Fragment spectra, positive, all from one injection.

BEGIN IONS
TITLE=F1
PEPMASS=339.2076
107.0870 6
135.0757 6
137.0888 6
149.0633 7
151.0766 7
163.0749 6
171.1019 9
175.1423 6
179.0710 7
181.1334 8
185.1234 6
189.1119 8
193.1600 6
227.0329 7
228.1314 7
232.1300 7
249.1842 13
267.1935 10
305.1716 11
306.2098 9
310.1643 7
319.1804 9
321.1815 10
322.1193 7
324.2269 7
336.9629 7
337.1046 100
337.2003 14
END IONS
Ion formula probably C21H27N2O2+. Some main peaks are unassigned, so the spectrum may be mixed. Retention 4.4 min.

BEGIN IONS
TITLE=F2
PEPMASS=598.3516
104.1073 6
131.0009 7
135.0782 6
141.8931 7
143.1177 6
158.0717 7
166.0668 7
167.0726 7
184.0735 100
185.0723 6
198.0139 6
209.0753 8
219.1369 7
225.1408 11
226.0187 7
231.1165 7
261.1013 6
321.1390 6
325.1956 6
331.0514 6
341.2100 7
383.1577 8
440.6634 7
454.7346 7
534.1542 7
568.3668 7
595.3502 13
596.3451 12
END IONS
Ion formula probably C31H53NO8P+. Confidence 0.60. Retention 3.6 min.
Peaks: 383.1577 C19H28O6P+ | 231.1165 C18H15+ | 219.1369 C14H19O2+ | 198.0139 C4H9NO6P+ | 135.0782 C9H11O+ | 104.1073 C5H14NO+

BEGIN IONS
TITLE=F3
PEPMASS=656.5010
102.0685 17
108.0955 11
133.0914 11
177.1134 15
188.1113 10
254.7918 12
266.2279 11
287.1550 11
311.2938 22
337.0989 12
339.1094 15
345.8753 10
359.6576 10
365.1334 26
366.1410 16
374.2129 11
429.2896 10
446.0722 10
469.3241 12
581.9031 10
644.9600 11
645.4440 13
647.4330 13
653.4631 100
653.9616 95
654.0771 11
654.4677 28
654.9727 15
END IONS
Ion formula probably C34H71O11+. What was isolated is the M+1 isotope of that ion. Retention 7.0 min.

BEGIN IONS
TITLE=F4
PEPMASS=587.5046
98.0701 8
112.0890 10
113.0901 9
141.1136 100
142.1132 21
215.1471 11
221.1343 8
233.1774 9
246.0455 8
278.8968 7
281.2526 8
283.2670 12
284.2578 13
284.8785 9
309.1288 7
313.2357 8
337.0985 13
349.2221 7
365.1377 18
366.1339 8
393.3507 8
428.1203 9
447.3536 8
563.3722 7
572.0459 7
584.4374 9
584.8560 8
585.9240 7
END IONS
Ion formula probably C36H68NaO4+. This ion alone may not settle the call. Some main peaks are unassigned, so the spectrum may be mixed. Retention 9.4 min.

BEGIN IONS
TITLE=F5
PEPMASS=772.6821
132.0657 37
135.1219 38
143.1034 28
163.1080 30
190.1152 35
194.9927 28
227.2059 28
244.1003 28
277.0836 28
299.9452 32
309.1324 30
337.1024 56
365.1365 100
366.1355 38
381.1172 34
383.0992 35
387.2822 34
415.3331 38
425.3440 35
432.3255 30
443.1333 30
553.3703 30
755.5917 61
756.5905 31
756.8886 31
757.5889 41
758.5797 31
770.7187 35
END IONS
Ion formula probably C49H90NO5+. Retention 8.5 min.

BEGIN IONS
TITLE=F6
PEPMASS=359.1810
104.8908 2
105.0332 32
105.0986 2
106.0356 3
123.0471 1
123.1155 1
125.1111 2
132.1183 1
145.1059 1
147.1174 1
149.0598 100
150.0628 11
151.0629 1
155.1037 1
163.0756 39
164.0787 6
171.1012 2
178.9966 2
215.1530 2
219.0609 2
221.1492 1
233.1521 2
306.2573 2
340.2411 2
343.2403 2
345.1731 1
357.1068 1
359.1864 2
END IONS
Ion formula probably C21H27O5+. This scan alone may not settle the call. Confidence 0.79. Retention 5.4 min.
Peaks: 359.1864 C21H27O5+ precursor | 163.0756 C10H11O2+ | 149.0598 C9H9O2+ | 105.0332 C7H5O+

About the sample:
Organism: Homo sapiens
Instrument: maXis
Preparation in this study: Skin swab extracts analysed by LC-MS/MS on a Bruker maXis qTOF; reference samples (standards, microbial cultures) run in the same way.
Sample: material: skin swab
Title: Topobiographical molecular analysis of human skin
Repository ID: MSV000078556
